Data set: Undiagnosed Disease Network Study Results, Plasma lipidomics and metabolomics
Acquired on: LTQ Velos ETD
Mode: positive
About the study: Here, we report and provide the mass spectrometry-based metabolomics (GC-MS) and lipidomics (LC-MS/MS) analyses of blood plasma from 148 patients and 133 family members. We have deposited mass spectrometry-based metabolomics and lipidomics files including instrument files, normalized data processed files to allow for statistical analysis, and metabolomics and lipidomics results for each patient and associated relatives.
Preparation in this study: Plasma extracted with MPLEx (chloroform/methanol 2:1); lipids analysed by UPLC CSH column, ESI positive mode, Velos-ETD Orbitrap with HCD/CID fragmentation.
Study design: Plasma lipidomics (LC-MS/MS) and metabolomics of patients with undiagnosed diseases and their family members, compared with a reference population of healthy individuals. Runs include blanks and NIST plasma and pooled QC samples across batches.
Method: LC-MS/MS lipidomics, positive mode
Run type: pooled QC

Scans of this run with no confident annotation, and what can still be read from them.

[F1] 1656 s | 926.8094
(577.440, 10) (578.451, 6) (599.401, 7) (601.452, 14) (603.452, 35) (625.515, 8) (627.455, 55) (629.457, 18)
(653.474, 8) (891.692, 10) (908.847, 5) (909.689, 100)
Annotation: Best ion formula, uncertain: C59H108NO6+. Much of the strong signal is not assigned to this ion.

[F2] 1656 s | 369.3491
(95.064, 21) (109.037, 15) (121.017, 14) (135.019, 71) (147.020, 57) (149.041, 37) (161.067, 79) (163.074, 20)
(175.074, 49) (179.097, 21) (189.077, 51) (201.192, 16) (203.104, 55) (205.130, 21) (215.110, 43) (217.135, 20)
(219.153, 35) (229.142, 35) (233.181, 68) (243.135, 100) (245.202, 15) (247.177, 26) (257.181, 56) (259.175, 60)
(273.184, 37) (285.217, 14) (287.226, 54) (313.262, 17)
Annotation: Ion formula C27H45+; adduct and structure open. A better scan would help confirm this. Much of the strong signal is not assigned to this ion.

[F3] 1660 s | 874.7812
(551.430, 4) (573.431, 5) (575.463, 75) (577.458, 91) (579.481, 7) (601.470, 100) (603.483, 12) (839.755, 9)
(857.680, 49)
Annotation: Best ion formula, uncertain: C55H104NO6+. A better scan would help confirm this. Much of the strong signal is not assigned to this ion.

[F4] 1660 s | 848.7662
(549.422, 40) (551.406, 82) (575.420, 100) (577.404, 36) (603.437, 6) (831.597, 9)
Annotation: Ion formula C53H102NO6+; adduct and structure open. A better scan would help confirm this. Much of the strong signal is not assigned to this ion.

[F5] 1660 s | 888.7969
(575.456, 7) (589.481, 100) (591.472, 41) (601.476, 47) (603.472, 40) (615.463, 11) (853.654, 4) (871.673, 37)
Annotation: Best ion formula, uncertain: C56H106NO6+. A better scan would help confirm this. Much of the strong signal is not assigned to this ion.

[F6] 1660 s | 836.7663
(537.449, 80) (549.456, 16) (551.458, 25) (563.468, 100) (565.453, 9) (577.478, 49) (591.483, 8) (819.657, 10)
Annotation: Ion formula C52H102NO6+; adduct and structure open. A better scan would help confirm this. Much of the strong signal is not assigned to this ion.

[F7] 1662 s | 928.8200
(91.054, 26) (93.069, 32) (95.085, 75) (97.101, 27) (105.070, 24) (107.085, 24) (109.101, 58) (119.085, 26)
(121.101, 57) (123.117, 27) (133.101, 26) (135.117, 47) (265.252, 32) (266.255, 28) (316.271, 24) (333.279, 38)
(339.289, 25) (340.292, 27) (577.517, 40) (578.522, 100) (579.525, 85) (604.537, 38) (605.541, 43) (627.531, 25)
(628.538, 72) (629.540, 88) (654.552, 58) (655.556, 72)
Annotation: Ion formula C59H108NO6+; adduct and structure open. Likely class: Glycerolipids. What was isolated is the M+2 isotope of that ion.

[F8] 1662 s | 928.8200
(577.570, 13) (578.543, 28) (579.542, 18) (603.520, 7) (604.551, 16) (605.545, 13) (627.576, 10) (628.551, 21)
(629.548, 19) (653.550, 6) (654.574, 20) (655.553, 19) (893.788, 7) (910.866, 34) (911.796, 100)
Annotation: Best ion formula, uncertain: C59H108NO6+. What was isolated is the M+2 isotope of that ion.

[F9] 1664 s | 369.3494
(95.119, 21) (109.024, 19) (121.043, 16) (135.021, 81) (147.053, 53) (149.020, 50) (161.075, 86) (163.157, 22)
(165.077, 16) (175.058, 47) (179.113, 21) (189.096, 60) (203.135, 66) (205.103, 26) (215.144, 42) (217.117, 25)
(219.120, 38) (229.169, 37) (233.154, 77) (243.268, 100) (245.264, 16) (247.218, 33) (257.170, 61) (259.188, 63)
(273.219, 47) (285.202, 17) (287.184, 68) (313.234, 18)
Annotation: Best ion formula, uncertain: C27H45+. A better scan would help confirm this. Much of the strong signal is not assigned to this ion.

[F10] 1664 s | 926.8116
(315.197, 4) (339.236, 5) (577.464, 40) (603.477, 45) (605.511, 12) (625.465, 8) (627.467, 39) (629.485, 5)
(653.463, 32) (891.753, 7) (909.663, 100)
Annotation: Best ion formula, uncertain: C59H108NO6+. Much of the strong signal is not assigned to this ion.

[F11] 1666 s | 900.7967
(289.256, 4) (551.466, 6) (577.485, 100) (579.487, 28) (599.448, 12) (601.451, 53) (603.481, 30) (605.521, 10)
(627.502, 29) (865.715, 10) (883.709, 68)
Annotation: Best ion formula, uncertain: C57H106NO6+. Much of the strong signal is not assigned to this ion.

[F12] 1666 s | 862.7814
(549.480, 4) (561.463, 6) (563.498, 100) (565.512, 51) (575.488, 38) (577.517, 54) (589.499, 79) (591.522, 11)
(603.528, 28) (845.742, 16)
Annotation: Ion formula C54H104NO6+; adduct and structure open.

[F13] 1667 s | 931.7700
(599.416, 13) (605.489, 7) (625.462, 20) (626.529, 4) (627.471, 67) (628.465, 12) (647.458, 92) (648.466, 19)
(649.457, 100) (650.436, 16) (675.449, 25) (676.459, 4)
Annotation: Ion formula C59H104NaO6+; adduct and structure open. A better scan would help confirm this.

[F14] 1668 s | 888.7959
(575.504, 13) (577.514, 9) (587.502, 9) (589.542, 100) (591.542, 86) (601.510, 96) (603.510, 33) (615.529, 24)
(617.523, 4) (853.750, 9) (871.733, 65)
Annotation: Ion formula C56H106NO6+; adduct and structure open.

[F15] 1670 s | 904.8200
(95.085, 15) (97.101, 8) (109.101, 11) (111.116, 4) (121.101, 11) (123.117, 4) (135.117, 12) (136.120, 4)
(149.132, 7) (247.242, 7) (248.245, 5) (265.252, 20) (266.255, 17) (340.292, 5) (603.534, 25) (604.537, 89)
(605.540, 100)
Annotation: Ion formula C57H108NO6+; adduct and structure open. What was isolated is the M+2 isotope of that ion.

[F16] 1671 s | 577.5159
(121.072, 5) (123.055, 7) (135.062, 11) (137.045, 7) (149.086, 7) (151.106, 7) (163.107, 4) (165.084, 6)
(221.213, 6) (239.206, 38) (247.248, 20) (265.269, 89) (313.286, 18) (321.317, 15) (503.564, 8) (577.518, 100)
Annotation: Ion formula C37H69O4+; adduct and structure open. A better scan would help confirm this. Much of the strong signal is not assigned to this ion.

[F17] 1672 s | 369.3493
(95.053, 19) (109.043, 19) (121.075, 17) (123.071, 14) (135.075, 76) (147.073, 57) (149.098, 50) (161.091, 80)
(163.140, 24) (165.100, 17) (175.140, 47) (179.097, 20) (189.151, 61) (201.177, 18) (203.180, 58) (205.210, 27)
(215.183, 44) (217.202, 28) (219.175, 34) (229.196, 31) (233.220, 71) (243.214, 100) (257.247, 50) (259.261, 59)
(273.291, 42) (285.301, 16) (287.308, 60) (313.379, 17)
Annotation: Ion formula C27H45+; adduct and structure open. A better scan would help confirm this. Much of the strong signal is not assigned to this ion.

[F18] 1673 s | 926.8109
(269.136, 5) (287.118, 11) (603.503, 4) (605.462, 100)(C36H63NO6+•) (625.416, 22) (627.435, 22) (909.665, 44)
Annotation: Best ion formula, uncertain: C59H108NO6+.

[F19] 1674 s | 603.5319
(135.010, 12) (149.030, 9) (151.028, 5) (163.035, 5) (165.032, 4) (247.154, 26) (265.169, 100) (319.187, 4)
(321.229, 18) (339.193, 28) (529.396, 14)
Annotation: Best ion formula, uncertain: C39H71O4+. A better scan would help confirm this. Much of the strong signal is not assigned to this ion.
